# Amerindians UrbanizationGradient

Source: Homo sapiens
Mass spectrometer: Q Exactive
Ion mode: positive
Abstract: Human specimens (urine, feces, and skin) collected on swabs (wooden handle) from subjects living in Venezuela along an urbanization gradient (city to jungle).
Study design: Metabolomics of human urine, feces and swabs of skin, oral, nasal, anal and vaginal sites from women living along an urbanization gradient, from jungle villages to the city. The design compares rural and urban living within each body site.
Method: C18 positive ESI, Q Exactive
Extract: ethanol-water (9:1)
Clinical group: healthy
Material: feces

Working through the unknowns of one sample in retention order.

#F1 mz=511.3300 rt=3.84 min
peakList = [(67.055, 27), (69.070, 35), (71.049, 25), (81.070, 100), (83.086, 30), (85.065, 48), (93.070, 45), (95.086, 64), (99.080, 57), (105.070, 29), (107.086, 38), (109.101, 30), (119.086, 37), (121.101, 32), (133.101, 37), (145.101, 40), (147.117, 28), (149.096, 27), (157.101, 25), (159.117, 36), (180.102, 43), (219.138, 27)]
Tentative composition C28H47O8+. This scan alone may not settle the call.
Peak assignments: 67.055: C5H7+; 69.070: C5H9+; 71.049: C4H7O+; 81.070: C6H9+; 83.086: C6H11+; 85.065: C5H9O+; 93.070: C7H9+; 95.086: C7H11+; 99.080: C6H11O+; 105.070: C8H9+; 107.086: C8H11+; 109.101: C8H13+; 119.086: C9H11+; 145.101: C11H13+; 147.117: C11H15+; 149.096: C10H13O+; 157.101: C12H13+; 159.117: C12H15+; 219.138: C14H19O2+

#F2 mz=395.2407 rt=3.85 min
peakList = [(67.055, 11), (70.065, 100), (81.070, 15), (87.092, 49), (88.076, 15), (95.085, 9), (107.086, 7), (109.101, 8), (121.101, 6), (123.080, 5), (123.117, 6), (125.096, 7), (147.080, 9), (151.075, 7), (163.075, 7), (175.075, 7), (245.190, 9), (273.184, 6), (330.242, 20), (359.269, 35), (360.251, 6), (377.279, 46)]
Fragments with one fitting formula: 123.117 C9H15+, 109.101 C8H13+, 107.086 C8H11+, 95.085 C7H11+, 88.076 C4H10NO+, 87.092 C4H11N2+, 81.070 C6H9+, 70.065 C4H8N+, 67.055 C5H7+. Often a marker: 70.065 (proline immonium); isomers are possible.

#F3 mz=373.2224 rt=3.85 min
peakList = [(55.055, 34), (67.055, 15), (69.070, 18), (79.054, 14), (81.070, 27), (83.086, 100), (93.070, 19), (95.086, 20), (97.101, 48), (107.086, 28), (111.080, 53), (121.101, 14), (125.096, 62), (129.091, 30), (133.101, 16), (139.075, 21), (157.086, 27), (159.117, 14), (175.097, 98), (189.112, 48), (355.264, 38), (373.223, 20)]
Tentative composition C19H33O7+. This scan alone may not settle the call.
Peak assignments: 55.055: C4H7+; 67.055: C5H7+; 69.070: C5H9+; 79.054: C6H7+; 81.070: C6H9+; 83.086: C6H11+; 93.070: C7H9+; 95.086: C7H11+; 97.101: C7H13+; 107.086: C8H11+; 111.080: C7H11O+; 125.096: C8H13O+; 129.091: C7H13O2+; 139.075: C8H11O2+; 157.086: C8H13O3+; 159.117: C12H15+; 175.097: C8H15O4+; 189.112: C9H17O4+; 373.223: C19H33O7+ precursor

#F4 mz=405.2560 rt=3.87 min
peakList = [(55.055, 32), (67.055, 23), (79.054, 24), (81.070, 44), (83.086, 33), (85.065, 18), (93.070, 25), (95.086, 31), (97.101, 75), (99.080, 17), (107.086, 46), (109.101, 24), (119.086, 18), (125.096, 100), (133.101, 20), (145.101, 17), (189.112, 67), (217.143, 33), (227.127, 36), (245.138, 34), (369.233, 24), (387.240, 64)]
Fragments with one fitting formula: 145.101 C11H13+, 119.086 C9H11+, 109.101 C8H13+, 107.086 C8H11+, 97.101 C7H13+, 95.086 C7H11+, 93.070 C7H9+, 83.086 C6H11+, 81.070 C6H9+, 79.054 C6H7+, 67.055 C5H7+, 55.055 C4H7+.

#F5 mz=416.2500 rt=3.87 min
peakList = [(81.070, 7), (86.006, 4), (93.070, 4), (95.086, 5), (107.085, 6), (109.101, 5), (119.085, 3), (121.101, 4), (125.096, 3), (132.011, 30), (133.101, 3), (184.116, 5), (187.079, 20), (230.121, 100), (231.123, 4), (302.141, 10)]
Fragments with one fitting formula: 107.085 C8H11+, 81.070 C6H9+.

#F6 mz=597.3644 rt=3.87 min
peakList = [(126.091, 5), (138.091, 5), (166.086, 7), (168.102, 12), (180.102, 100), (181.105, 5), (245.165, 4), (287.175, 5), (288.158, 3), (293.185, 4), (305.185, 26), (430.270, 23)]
[M+H]+ of C33H48N4O6; best candidate, uncertain: Stercobilinogen, CCC1C(=O)NC(Cc2[nH]c(Cc3[nH]c(CC4NC(=O)C(C)C4CC)c(C)c3CCC(=O)O)c(CCC(=O)O)c2C)C1C.
Peak assignments: 126.091: C7H12NO+; 138.091: C8H12NO+; 166.086: C9H12NO2+; 168.102: C9H14NO2+; 180.102: C10H14NO2+; 245.165: C15H21N2O+; 287.175: C17H23N2O2+; 305.185: C17H25N2O3+; 430.270: C24H36N3O4+
Candidates for C33H48N4O6 [M+H]+, with the chance of each: Stercobilinogen, CCC1C(=O)NC(Cc2[nH]c(Cc3[nH]c(CC4NC(=O)C(C)C4CC)c(C)c3CCC(=O)O)c(CCC(=O)O)c2C)C1C, p=60%; not listed, p=40%

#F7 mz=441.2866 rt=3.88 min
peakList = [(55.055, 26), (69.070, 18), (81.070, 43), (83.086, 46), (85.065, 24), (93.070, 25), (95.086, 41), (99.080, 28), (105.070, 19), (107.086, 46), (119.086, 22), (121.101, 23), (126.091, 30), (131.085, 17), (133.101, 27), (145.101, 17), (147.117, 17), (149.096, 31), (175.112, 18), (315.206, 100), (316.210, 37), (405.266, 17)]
Tentative composition C24H41O7+. Another ion of the same compound would help confirm this.
Peak assignments: 55.055: C4H7+; 69.070: C5H9+; 81.070: C6H9+; 83.086: C6H11+; 85.065: C5H9O+; 93.070: C7H9+; 95.086: C7H11+; 99.080: C6H11O+; 105.070: C8H9+; 107.086: C8H11+; 119.086: C9H11+; 131.085: C10H11+; 145.101: C11H13+; 147.117: C11H15+; 149.096: C10H13O+; 175.112: C12H15O+; 405.266: C24H37O5+ loss of 2 H2O

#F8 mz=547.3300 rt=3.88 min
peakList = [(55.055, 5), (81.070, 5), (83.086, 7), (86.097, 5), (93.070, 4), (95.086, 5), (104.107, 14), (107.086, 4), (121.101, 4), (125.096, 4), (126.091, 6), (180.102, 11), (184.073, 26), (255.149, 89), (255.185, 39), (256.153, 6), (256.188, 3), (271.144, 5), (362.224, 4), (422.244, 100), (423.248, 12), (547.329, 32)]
Fragments with one fitting formula: 104.107 C5H14NO+, 95.086 C7H11+, 83.086 C6H11+, 81.070 C6H9+, 55.055 C4H7+.

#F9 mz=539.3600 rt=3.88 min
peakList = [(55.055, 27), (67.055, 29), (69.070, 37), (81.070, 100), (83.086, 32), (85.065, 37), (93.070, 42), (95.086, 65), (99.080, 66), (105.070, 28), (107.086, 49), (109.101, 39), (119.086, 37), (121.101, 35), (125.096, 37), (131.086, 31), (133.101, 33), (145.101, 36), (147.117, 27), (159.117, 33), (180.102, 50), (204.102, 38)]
Fragments with one fitting formula: 159.117 C12H15+, 147.117 C11H15+, 145.101 C11H13+, 131.086 C10H11+, 119.086 C9H11+, 109.101 C8H13+, 107.086 C8H11+, 105.070 C8H9+, 95.086 C7H11+, 93.070 C7H9+, 83.086 C6H11+, 81.070 C6H9+, 69.070 C5H9+, 67.055 C5H7+, 55.055 C4H7+.

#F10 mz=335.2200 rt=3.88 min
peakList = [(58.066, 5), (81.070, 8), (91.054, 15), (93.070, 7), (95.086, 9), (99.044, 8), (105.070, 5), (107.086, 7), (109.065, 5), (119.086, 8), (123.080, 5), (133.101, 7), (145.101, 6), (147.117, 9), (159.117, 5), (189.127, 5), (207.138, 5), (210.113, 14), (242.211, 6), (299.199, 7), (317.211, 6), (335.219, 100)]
Neutral losses: H2O to 317.211, 2 H2O to 299.199. Fragments with one fitting formula: 159.117 C12H15+, 147.117 C11H15+, 145.101 C11H13+, 119.086 C9H11+, 107.086 C8H11+, 105.070 C8H9+, 95.086 C7H11+, 93.070 C7H9+, 91.054 C7H7+, 81.070 C6H9+, 58.066 C3H8N+. Often a marker: 91.054 (benzyl or tropylium); isomers are possible.

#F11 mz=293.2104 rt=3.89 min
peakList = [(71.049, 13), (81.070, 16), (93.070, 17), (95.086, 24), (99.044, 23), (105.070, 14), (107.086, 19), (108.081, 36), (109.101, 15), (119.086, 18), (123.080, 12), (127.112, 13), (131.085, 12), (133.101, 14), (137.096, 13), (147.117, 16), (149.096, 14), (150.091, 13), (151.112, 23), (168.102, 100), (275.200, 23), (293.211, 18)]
Composition C18H29O3+; not identified further.
Peak assignments: 71.049: C4H7O+; 81.070: C6H9+; 93.070: C7H9+; 95.086: C7H11+; 99.044: C5H7O2+; 105.070: C8H9+; 107.086: C8H11+; 109.101: C8H13+; 119.086: C9H11+; 123.080: C8H11O+; 127.112: C8H15O+; 131.085: C10H11+; 137.096: C9H13O+; 147.117: C11H15+; 149.096: C10H13O+; 151.112: C10H15O+; 275.200: C18H27O2+ loss of H2O; 293.211: C18H29O3+ precursor

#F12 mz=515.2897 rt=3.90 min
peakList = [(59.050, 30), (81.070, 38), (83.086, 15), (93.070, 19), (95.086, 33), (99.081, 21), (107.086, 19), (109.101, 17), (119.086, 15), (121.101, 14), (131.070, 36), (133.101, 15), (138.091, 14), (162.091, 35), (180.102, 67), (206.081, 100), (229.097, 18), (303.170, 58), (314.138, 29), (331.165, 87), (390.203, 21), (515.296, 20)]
Candidate ion formulas, none certain: C32H39N2O4+ (score 0.12, explains 96%). Fragments with one fitting formula: 119.086 C9H11+, 109.101 C8H13+, 107.086 C8H11+, 95.086 C7H11+, 93.070 C7H9+, 83.086 C6H11+, 81.070 C6H9+, 59.050 C3H7O+.

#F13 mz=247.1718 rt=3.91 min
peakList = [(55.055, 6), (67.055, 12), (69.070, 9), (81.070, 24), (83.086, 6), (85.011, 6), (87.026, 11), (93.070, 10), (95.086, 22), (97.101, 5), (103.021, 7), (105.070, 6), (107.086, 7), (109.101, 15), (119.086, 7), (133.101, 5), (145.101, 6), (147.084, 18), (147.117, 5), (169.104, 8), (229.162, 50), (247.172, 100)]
Candidate ion formulas, none certain: C13H27O2S+ (score 0.83, explains 96%). Top candidate: [M+H]+ of C13H26O2S. Assuming C13H27O2S+: fragments: 229.162 C13H25OS+, 169.104 C10H17S+, 147.117 C11H15+, 147.084 C7H15OS+, 119.086 C9H11+, 109.101 C8H13+, 107.086 C8H11+, 105.070 C8H9+, 103.021 C4H7OS+, 97.101 C7H13+, 95.086 C7H11+, 93.070 C7H9+, 87.026 C4H7S+, 85.011 C4H5S+, 83.086 C6H11+, 81.070 C6H9+, 69.070 C5H9+, 67.055 C5H7+, 55.055 C4H7+. Neutral losses: H2O to 229.162.

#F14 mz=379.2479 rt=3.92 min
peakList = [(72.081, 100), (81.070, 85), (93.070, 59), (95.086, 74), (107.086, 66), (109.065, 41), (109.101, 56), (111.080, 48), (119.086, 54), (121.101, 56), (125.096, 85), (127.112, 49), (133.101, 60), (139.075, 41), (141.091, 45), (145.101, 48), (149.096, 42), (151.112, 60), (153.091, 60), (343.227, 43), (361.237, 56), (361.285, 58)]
Likely formula C22H34O5 ([M+H]+, ion C22H35O5+).
Peak assignments: 81.070: C6H9+; 93.070: C7H9+; 95.086: C7H11+; 107.086: C8H11+; 109.065: C7H9O+; 109.101: C8H13+; 111.080: C7H11O+; 119.086: C9H11+; 125.096: C8H13O+; 127.112: C8H15O+; 139.075: C8H11O2+; 141.091: C8H13O2+; 145.101: C11H13+; 149.096: C10H13O+; 151.112: C10H15O+; 153.091: C9H13O2+; 343.227: C22H31O3+ loss of 2 H2O; 361.237: C22H33O4+ loss of H2O

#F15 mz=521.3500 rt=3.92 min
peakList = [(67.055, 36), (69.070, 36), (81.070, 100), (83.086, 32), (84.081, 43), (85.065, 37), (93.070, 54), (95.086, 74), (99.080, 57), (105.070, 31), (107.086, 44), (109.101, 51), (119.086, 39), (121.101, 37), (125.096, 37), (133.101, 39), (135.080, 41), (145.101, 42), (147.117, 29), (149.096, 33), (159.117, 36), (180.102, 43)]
Fragments with one fitting formula: 159.117 C12H15+, 147.117 C11H15+, 145.101 C11H13+, 119.086 C9H11+, 109.101 C8H13+, 107.086 C8H11+, 105.070 C8H9+, 95.086 C7H11+, 93.070 C7H9+, 84.081 C5H10N+, 83.086 C6H11+, 81.070 C6H9+, 69.070 C5H9+, 67.055 C5H7+. Often a marker: 84.081 (lysine or pipecolate immonium); isomers are possible.

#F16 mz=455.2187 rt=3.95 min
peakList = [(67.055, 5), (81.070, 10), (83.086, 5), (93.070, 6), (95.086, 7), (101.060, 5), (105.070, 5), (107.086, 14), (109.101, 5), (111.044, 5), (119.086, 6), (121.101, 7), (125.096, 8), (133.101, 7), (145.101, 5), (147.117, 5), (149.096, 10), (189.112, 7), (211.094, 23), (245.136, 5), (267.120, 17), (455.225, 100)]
Candidate ion formulas, none certain: C21H37NaO7P+ (score 0.16, explains 100%). Fragments with one fitting formula: 147.117 C11H15+, 145.101 C11H13+, 119.086 C9H11+, 109.101 C8H13+, 107.086 C8H11+, 105.070 C8H9+, 95.086 C7H11+, 93.070 C7H9+, 83.086 C6H11+, 81.070 C6H9+, 67.055 C5H7+.

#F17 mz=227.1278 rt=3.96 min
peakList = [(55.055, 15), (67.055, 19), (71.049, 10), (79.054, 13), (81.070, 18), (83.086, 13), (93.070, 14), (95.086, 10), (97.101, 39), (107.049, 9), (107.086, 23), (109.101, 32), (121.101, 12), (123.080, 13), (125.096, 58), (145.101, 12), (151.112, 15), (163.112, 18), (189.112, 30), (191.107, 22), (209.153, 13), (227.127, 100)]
Composition C12H19O4+; not identified further. This scan alone may not settle the call.
Peak assignments: 55.055: C4H7+; 67.055: C5H7+; 71.049: C4H7O+; 79.054: C6H7+; 81.070: C6H9+; 83.086: C6H11+; 93.070: C7H9+; 95.086: C7H11+; 97.101: C7H13+; 107.049: C7H7O+; 107.086: C8H11+; 109.101: C8H13+; 123.080: C8H11O+; 125.096: C8H13O+; 145.101: C11H13+ loss of CH6O4; 151.112: C10H15O+ loss of C2H4O3; 163.112: C11H15O+ loss of CH2O2 + H2O; 189.112: C9H17O4+ loss of C3H2; 191.107: C12H15O2+ loss of 2 H2O; 227.127: C12H19O4+ precursor

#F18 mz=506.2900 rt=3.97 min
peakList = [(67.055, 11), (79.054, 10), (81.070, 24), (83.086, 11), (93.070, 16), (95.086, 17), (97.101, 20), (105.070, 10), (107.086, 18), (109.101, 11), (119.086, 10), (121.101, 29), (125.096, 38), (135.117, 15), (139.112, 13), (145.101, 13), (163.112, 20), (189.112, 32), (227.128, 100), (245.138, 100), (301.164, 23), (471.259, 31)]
Candidate ion formulas, none certain: C28H44NO5S+ (score 0.22, explains 100%). Fragments with one fitting formula: 145.101 C11H13+, 119.086 C9H11+, 109.101 C8H13+, 107.086 C8H11+, 105.070 C8H9+, 97.101 C7H13+, 95.086 C7H11+, 93.070 C7H9+, 83.086 C6H11+, 81.070 C6H9+, 79.054 C6H7+, 67.055 C5H7+.

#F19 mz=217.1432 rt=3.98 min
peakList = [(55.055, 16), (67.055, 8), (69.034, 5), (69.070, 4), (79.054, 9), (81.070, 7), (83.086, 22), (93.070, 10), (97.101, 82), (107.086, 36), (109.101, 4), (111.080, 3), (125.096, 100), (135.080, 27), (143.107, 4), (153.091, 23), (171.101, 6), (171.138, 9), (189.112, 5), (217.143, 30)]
[M+H]+ of C11H20O4; best candidate, uncertain: azelaic acid monoethyl ester, CCOC(=O)CCCCCCCC(=O)O.
Peak assignments: 55.055: C4H7+; 67.055: C5H7+; 69.034: C4H5O+; 79.054: C6H7+; 81.070: C6H9+; 83.086: C6H11+; 93.070: C7H9+; 97.101: C7H13+; 107.086: C8H11+; 109.101: C8H13+; 125.096: C8H13O+ loss of C3H8O3; 135.080: C9H11O+ loss of C2H10O3; 143.107: C8H15O2+ loss of C3H6O2; 153.091: C9H13O2+ loss of C2H8O2; 171.101: C9H15O3+ loss of C2H6O; 171.138: C10H19O2+ loss of CH2O2; 189.112: C9H17O4+ loss of C2H4; 217.143: C11H21O4+ precursor
Candidates for C11H20O4 [M+H]+, with the chance of each: azelaic acid monoethyl ester, CCOC(=O)CCCCCCCC(=O)O, p=55%; Undecanedioic acid, O=C(O)CCCCCCCCCC(=O)O, p=3%; not listed, p=42%

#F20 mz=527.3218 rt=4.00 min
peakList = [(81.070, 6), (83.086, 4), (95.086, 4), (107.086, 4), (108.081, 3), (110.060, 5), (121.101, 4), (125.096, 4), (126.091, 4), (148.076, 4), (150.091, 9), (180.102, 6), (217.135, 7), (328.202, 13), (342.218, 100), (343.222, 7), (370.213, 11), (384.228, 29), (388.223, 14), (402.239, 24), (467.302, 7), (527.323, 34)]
Tentative composition C28H47O9+. Another ion of the same compound would help confirm this. Some main peaks are unassigned, so the spectrum may be mixed.

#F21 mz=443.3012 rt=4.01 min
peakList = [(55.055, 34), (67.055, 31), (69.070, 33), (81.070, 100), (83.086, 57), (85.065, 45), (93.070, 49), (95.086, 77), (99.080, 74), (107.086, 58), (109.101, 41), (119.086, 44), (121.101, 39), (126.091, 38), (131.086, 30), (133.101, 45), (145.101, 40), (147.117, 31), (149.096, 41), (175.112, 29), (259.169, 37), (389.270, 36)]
Candidate ion formulas, none certain: C25H39N4O3+ (score 0.10, explains 100%). Neutral losses: 3 H2O to 389.270. Fragments with one fitting formula: 147.117 C11H15+, 145.101 C11H13+, 131.086 C10H11+, 119.086 C9H11+, 109.101 C8H13+, 107.086 C8H11+, 95.086 C7H11+, 93.070 C7H9+, 83.086 C6H11+, 81.070 C6H9+, 69.070 C5H9+, 67.055 C5H7+, 55.055 C4H7+.

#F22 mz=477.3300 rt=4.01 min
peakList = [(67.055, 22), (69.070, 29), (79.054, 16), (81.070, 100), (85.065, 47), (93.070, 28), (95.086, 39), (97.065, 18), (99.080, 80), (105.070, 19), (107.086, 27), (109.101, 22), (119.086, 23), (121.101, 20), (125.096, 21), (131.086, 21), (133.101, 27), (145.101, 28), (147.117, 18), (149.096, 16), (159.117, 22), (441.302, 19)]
Candidate ion formulas, none certain: C27H45N2O5+ (score 0.09, explains 96%). Fragments with one fitting formula: 159.117 C12H15+, 147.117 C11H15+, 145.101 C11H13+, 131.086 C10H11+, 119.086 C9H11+, 109.101 C8H13+, 107.086 C8H11+, 105.070 C8H9+, 95.086 C7H11+, 93.070 C7H9+, 81.070 C6H9+, 79.054 C6H7+, 69.070 C5H9+, 67.055 C5H7+.
